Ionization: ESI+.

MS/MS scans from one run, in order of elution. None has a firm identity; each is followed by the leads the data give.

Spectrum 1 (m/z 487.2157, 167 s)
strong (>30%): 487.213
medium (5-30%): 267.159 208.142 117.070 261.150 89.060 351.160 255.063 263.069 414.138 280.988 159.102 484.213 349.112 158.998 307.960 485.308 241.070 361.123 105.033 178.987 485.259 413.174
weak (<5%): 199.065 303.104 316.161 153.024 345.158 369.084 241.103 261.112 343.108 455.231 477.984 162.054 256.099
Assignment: Best ion formula, uncertain: C21H36NaO11+. Another ion of the same compound would help confirm this.

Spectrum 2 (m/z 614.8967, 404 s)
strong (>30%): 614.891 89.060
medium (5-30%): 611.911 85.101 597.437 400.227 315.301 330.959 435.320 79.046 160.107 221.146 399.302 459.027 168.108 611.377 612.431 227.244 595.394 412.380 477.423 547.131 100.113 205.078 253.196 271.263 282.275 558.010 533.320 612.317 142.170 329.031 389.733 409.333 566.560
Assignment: Small ions: 160.107 C6H14N3O2+, 89.060 C4H9O2+, 85.101 C6H13+. Commonly read as 89.060 (polyethylene glycol unit), though other structures fit.

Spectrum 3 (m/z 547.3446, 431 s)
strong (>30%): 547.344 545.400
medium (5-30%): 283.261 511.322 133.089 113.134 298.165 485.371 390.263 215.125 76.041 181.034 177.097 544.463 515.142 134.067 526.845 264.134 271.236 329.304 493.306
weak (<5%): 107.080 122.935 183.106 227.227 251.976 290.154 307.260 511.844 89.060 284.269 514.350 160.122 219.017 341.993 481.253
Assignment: Precursor loses 2 H2O to 511.322. Small ions: 89.060 C4H9O2+.

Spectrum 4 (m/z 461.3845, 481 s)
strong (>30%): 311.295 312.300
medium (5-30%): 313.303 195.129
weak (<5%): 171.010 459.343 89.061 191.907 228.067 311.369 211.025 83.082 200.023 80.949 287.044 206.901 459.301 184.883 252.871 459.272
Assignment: Candidate ion formulas, none certain: C27H49N4O2+ 0.09.

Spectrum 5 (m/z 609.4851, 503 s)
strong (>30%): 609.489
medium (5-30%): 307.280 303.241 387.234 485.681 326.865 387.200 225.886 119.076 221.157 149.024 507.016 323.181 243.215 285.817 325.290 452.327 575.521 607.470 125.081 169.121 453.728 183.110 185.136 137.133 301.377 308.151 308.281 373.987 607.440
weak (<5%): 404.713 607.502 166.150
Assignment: Small ions: 137.133 C10H17+, 125.081 C5H9N4+.
